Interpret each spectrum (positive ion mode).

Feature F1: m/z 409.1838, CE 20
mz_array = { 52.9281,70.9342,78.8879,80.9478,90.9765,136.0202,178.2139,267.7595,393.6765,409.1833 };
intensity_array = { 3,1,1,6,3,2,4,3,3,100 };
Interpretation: The ion is C16H34KO9+. This ion alone may not settle the call.

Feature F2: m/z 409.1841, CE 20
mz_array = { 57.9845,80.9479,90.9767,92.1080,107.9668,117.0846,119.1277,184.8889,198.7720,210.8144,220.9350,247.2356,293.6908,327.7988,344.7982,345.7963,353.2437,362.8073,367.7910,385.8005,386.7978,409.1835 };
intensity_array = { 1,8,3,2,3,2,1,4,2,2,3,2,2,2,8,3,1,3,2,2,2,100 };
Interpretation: The ion is C16H34KO9+. This ion alone may not settle the call.

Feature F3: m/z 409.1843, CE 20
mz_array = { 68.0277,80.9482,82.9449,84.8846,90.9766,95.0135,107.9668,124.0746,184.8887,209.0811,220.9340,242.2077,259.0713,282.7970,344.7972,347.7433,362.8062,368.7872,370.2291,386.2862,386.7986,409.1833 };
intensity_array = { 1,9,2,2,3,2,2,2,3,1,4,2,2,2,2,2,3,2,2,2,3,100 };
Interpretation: The ion is C16H34KO9+. This ion alone may not settle the call.

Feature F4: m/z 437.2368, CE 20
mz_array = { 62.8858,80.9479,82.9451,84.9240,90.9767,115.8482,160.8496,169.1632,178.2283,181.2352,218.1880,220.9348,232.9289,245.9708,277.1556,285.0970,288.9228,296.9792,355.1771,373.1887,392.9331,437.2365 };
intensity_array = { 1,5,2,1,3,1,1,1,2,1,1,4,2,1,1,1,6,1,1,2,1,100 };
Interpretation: Tentative composition C18H38NaO10+. This ion alone may not settle the call.

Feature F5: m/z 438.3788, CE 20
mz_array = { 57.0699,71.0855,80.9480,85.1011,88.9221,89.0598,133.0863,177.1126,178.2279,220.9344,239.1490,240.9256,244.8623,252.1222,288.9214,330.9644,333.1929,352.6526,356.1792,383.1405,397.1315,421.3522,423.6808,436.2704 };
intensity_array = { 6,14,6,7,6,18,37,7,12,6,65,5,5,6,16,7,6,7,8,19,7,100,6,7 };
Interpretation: Ion C23H52NO6+, likely [M+NH4]+ of C23H48O6; structure open.
Possible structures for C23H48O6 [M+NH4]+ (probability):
  25% 2-[2-[2-[2-(2-tridecoxyethoxy)ethoxy]ethoxy]ethoxy]ethanol, CCCCCCCCCCCCCOCCOCCOCCOCCOCCO
  75% other
Assigned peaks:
  57.0699 = C4H9+
  71.0855 = C5H11+
  85.1011 = C6H13+
  239.1490 = C10H23O6+
  421.3522 = C23H49O6+ (NH3 lost)

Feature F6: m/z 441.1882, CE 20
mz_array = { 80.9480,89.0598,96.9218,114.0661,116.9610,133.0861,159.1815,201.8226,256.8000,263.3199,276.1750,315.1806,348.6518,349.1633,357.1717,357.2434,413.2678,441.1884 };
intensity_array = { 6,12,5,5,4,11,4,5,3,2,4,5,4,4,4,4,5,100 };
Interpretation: Low-mass fragments fit 133.0861 C6H13O3+, 114.0661 C4H8N3O+, 89.0598 C4H9O2+. No formula scored well. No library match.

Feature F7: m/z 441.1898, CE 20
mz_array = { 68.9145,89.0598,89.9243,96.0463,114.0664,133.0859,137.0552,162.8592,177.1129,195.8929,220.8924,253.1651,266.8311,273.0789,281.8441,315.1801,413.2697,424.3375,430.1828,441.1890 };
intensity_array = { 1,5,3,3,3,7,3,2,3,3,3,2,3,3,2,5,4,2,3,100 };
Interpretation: Low-mass fragments fit 133.0859 C6H13O3+, 114.0664 C4H8N3O+, 89.0598 C4H9O2+. No formula scored well. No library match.

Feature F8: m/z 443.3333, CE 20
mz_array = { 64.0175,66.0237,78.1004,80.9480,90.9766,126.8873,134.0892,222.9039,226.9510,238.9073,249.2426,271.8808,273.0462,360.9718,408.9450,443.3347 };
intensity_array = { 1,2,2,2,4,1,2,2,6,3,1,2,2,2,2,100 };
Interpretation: Tentative composition C23H48NaO6+. This ion alone may not settle the call.

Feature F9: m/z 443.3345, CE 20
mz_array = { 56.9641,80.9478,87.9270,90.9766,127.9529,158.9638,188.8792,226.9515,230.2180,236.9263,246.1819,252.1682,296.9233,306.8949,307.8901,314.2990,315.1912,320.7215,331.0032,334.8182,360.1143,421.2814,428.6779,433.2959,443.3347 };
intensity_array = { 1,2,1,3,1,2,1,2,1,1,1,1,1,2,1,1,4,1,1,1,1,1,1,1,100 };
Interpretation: Tentative composition C23H48NaO6+. This ion alone may not settle the call.

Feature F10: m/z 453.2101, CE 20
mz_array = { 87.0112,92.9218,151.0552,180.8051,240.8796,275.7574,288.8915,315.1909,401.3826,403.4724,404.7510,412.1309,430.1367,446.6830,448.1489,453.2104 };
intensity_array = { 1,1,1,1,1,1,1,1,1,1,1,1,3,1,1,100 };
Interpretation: The ion is C18H38KO10+. This ion alone may not settle the call.

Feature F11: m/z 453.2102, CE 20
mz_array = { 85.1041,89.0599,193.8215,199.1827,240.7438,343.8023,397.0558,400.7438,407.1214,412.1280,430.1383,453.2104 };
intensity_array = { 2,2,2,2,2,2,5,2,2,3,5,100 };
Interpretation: The ion is C18H38KO10+. This ion alone may not settle the call.

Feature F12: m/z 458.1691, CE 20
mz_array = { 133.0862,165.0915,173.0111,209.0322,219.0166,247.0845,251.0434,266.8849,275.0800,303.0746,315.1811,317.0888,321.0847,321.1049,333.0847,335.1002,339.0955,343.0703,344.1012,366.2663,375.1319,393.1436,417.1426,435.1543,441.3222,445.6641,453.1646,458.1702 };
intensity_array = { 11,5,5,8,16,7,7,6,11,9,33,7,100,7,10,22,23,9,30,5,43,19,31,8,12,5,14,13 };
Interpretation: Low-mass fragments fit 165.0915 C10H13O2+, 133.0862 C6H13O3+. Formula candidates: C20H29ClN3O7+ (85% of fragment height). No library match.

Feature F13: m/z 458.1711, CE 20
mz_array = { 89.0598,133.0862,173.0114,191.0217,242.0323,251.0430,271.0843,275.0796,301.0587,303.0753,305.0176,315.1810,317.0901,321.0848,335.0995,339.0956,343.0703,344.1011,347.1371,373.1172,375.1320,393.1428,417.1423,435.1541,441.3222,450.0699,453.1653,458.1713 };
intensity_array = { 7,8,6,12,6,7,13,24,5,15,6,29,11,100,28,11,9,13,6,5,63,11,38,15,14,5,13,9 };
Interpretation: Low-mass fragments fit 133.0862 C6H13O3+, 89.0598 C4H9O2+. No formula scored well. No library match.

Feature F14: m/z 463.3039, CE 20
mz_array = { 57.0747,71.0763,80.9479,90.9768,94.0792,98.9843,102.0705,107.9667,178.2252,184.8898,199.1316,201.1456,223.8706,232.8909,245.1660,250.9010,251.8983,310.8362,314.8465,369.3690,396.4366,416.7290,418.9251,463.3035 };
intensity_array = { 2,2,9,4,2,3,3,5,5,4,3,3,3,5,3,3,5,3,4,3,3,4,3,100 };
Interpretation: The ion is C25H44NaO6+. This ion alone may not settle the call.

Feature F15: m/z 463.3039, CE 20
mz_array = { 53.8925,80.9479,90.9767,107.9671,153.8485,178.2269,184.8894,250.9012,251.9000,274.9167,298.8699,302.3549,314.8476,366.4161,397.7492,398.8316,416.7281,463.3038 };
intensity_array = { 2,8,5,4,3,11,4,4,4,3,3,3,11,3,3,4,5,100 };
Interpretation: The ion is C25H44NaO6+. This ion alone may not settle the call.

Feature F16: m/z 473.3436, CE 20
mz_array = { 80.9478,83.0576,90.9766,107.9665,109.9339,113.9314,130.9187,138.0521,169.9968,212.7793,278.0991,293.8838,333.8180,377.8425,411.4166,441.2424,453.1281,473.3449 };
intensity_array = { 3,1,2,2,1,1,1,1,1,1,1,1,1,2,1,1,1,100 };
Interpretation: Tentative composition C24H50NaO7+. This ion alone may not settle the call.

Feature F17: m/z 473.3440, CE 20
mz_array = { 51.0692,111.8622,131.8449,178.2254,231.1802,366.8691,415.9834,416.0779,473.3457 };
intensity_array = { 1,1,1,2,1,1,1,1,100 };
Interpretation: Tentative composition C24H50NaO7+. This ion alone may not settle the call.

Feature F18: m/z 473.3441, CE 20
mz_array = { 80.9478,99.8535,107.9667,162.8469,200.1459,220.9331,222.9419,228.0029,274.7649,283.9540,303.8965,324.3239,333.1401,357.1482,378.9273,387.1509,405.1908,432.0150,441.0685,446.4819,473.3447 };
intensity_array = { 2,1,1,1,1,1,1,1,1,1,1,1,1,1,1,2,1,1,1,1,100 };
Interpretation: Tentative composition C24H50NaO7+. This ion alone may not settle the call.

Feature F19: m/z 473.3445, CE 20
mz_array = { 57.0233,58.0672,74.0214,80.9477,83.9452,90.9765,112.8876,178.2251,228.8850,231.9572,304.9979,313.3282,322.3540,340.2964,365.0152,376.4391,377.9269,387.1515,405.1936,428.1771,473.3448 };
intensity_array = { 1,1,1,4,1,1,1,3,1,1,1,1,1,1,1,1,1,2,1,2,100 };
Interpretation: The ion is C24H50NaO7+. This ion alone may not settle the call.

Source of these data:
Species named by the depositors: Homo sapiens
Study: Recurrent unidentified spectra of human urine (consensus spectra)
